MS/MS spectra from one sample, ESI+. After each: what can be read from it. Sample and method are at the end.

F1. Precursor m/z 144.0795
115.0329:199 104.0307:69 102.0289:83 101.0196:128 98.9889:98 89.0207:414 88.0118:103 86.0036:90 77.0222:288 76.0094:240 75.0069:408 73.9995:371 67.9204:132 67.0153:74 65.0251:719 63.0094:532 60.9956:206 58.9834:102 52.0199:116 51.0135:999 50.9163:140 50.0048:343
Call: Best ion formula, uncertain: C10H10N+. This scan alone may not settle the call. Much of the strong signal is not assigned to this ion. Observed at 0.9 min.

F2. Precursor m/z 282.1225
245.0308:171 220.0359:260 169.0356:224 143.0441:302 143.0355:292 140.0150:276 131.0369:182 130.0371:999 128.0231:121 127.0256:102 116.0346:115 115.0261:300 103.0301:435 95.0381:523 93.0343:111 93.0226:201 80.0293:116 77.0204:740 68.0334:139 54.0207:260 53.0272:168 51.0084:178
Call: Ion formula C16H16N3O2+; adduct and structure open. This scan alone may not settle the call. Much of the strong signal is not assigned to this ion. Observed at 0.9 min.

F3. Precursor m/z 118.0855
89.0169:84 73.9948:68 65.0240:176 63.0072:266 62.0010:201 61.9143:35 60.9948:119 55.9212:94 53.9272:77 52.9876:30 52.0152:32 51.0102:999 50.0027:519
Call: Best ion formula, uncertain: C5H12NO2+. Observed at 0.9 min.

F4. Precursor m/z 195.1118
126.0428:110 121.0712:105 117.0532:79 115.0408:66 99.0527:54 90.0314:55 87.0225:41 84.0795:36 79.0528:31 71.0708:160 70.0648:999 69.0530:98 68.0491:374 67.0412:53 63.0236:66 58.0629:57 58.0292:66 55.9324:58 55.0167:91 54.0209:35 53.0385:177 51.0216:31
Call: [M+H]+ of C10H14N2O2; a weak lead is O=C1C2CCCN2C(=O)C2CCCN12 or something close to it. Observed at 0.9 min.
Chance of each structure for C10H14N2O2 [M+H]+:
  O=C1C2CCCN2C(=O)C2CCCN12 0.58
  C=CCC1NC(=O)C2CCCN2C1=O 0.04
  other 0.38

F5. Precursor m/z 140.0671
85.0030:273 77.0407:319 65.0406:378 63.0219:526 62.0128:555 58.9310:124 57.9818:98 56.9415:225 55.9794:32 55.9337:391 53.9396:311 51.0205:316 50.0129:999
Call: Likely formula C5H11NO2 ([M+Na]+, ion C5H11NNaO2+). This ion alone may not settle the call. Observed at 0.9 min.

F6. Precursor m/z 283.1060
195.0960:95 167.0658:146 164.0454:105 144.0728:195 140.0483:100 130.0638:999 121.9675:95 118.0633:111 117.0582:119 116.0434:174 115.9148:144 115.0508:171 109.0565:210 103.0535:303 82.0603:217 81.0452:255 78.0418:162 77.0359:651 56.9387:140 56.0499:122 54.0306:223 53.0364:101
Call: Likely formula C16H14N2O3 ([M+H]+, ion C16H15N2O3+). This scan alone may not settle the call. Observed at 0.9 min.

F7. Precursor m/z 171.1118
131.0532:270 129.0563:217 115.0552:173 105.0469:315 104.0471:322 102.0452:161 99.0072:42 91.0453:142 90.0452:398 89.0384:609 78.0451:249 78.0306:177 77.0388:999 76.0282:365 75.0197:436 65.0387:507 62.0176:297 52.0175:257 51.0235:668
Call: Likely formula C8H14N2O2 ([M+H]+, ion C8H15N2O2+). Observed at 1.0 min.

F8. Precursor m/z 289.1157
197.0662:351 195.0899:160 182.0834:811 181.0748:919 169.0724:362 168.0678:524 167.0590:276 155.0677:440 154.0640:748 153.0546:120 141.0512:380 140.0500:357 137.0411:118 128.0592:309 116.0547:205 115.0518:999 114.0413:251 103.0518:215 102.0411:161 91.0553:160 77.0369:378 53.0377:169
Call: No annotation. Observed at 1.0 min.

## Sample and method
Organism: Antarctic bacteria
Acquired on: Agilent QTOF
Study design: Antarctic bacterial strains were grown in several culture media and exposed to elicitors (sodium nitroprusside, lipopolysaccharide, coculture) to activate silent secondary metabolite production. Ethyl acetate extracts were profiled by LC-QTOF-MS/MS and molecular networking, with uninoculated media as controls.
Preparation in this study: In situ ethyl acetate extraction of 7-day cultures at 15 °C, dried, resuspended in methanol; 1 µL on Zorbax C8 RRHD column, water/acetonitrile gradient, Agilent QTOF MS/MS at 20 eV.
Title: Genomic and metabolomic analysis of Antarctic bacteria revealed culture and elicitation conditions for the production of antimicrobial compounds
